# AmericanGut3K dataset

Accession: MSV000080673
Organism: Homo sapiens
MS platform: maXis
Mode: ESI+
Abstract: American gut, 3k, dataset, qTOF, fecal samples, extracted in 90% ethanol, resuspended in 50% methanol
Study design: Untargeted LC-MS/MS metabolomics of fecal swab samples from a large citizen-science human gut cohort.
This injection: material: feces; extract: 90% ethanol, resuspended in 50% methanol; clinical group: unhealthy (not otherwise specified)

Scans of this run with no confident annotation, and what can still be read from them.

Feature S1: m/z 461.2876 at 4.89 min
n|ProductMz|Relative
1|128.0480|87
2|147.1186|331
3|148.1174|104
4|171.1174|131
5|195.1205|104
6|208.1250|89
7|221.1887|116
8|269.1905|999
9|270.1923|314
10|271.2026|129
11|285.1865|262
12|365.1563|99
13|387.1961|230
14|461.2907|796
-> Ion formula probably C27H41O6+. This scan alone may not settle the call.

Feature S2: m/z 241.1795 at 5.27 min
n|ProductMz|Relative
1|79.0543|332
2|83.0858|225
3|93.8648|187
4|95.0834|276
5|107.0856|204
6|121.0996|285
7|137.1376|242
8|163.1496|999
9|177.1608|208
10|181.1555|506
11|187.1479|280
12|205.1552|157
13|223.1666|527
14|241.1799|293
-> Ion formula probably C14H25O3+.

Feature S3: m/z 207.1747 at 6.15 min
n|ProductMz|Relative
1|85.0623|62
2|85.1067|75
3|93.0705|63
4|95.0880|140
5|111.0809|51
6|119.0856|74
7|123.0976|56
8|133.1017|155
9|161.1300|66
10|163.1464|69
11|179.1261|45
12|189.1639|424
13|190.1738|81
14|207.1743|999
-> The ion is C14H23O+. Confidence 0.94.
Peak assignments: 207.1743 precursor; 189.1639 C14H21+ (H2O lost); 133.1017 C10H13+ (C4H10O lost); 119.0856 C9H11+ (C5H12O lost); 111.0809 C7H11O+ (C7H12 lost); 93.0705 C7H9+
